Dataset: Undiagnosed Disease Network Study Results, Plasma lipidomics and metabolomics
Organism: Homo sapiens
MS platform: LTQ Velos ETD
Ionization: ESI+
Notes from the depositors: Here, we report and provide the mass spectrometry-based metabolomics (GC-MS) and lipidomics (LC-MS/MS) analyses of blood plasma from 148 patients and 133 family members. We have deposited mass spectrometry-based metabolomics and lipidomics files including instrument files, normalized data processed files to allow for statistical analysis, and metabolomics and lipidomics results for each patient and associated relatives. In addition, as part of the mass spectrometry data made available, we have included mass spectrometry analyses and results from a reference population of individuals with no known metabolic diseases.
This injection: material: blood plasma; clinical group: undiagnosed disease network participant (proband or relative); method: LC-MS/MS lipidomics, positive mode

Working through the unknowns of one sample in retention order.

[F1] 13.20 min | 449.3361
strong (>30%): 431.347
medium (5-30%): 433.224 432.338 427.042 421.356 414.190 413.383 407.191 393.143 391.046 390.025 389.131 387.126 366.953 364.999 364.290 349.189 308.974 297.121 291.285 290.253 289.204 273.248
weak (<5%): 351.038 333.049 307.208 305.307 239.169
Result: Ion formula probably C26H45N2O4+. A better scan would help confirm this. Much of the strong signal is not assigned to this ion.

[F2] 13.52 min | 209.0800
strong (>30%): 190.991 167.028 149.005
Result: Ion formula probably C11H13O4+. Much of the strong signal is not assigned to this ion.

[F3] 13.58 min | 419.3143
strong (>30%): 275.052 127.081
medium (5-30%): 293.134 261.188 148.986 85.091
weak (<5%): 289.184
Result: The ion is C26H43O4+. A better scan would help confirm this. Much of the strong signal is not assigned to this ion.

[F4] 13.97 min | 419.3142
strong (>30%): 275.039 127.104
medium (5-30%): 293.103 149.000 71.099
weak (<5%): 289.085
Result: The ion is C26H43O4+. A better scan would help confirm this. Much of the strong signal is not assigned to this ion.

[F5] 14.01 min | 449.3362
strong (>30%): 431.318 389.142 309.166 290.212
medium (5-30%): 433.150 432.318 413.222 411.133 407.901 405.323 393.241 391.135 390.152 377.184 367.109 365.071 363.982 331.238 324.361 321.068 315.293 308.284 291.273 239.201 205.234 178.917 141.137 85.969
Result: Ion formula probably C26H45N2O4+. A better scan would help confirm this. Much of the strong signal is not assigned to this ion.

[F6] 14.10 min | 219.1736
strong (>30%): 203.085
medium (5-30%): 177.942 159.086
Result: Ion formula probably C15H23O+. Much of the strong signal is not assigned to this ion.

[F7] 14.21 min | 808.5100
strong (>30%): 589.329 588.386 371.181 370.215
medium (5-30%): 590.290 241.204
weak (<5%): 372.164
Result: Ion formula probably C48H69N3NaO6+. The selected precursor is its M+2 isotope peak.

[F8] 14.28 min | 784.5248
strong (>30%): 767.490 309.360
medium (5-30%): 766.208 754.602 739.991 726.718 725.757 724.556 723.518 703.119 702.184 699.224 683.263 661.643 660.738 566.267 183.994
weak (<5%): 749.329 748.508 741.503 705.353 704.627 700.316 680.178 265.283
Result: Ion formula probably C48H70N3O6+. This ion alone may not settle the call.
